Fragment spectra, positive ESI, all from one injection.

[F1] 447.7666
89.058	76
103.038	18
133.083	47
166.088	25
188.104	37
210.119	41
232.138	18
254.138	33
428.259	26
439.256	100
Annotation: Fragments with one fitting formula: 103.038 C4H7O3+. RT 3.5 min.

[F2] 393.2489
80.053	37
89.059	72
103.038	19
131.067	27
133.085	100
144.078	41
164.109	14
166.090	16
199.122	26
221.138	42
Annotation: Tentative composition C19H37O8+. RT 3.5 min.

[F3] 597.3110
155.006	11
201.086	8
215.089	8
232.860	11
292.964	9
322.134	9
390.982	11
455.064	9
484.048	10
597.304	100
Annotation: Tentative composition C25H50NaO14+. Another ion of the same compound would help confirm this. RT 3.4 min.

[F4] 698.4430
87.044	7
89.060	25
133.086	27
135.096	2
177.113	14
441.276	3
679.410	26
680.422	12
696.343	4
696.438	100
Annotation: Fragments with one fitting formula: 133.086 C6H13O3+, 89.060 C4H9O2+, 87.044 C4H7O2+. Often a marker: 133.086 (polyethylene glycol unit), 89.060 (polyethylene glycol unit); isomers are possible. RT 3.3 min.

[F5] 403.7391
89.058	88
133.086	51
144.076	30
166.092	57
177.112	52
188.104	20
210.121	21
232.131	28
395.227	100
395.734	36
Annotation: Fragments with one fitting formula: 133.086 C6H13O3+. Often a marker: 133.086 (polyethylene glycol unit); isomers are possible. RT 3.4 min.

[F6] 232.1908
102.055	4	C4H8NO2+ loss of C8H18O
120.063	4
123.078	5
161.139	5
162.000	3
173.077	5
186.184	33	C11H24NO+ loss of CH2O2
191.972	6
203.166	4
232.191	100	precursor
Annotation: Tentative composition C12H26NO3+. RT 3.6 min.

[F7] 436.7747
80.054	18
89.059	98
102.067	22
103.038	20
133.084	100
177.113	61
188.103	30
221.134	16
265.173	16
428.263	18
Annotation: Fragments with one fitting formula: 103.038 C4H7O3+, 89.059 C4H9O2+. Often a marker: 89.059 (polyethylene glycol unit); isomers are possible. RT 3.6 min.

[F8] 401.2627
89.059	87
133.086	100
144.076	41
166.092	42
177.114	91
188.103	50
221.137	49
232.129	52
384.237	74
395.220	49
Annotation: Mass differences fit NH3 to 384.237. Fragments with one fitting formula: 89.059 C4H9O2+. Often a marker: 89.059 (polyethylene glycol unit); isomers are possible. RT 3.4 min.

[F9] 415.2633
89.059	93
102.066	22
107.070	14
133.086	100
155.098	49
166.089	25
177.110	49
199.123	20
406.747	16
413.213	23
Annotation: Fragments with one fitting formula: 133.086 C6H13O3+, 107.070 C4H11O3+, 89.059 C4H9O2+. Often a marker: 133.086 (polyethylene glycol unit), 89.059 (polyethylene glycol unit); isomers are possible. RT 3.5 min.

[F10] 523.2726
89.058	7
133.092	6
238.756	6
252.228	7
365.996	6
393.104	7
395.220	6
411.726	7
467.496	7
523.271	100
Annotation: Tentative composition C22H44NaO12+. Another ion of the same compound would help confirm this. RT 3.3 min.

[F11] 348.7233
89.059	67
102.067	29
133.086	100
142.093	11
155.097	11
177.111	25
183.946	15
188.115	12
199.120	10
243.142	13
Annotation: Fragments with one fitting formula: 133.086 C6H13O3+, 89.059 C4H9O2+. Often a marker: 133.086 (polyethylene glycol unit), 89.059 (polyethylene glycol unit); isomers are possible. RT 3.3 min.

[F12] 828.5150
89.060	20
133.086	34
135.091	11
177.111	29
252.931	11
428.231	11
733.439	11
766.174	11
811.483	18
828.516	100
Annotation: Tentative composition C36H78NO19+. RT 3.5 min.

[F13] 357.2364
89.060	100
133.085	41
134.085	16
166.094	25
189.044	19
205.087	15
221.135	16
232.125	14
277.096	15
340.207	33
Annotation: Fragments with one fitting formula: 89.060 C4H9O2+. Often a marker: 89.060 (polyethylene glycol unit); isomers are possible. RT 3.3 min.

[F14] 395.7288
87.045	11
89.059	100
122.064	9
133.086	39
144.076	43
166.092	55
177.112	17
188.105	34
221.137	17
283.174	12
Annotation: Fragments with one fitting formula: 133.086 C6H13O3+, 89.059 C4H9O2+. Often a marker: 133.086 (polyethylene glycol unit), 89.059 (polyethylene glycol unit); isomers are possible. RT 3.4 min.

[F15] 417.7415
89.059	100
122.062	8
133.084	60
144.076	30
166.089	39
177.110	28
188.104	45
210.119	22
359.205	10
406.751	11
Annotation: Fragments with one fitting formula: 144.076 C5H10N3O2+, 89.059 C4H9O2+. Often a marker: 89.059 (polyethylene glycol unit); isomers are possible. RT 3.5 min.

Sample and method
Source: Homo sapiens
Acquired on: maXis
Study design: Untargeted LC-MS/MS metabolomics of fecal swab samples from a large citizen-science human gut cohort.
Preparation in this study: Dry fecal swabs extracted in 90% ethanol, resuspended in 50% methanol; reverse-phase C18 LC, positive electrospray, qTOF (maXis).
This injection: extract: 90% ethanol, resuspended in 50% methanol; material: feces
Data set: AmericanGut3K dataset
Tags: Fecal
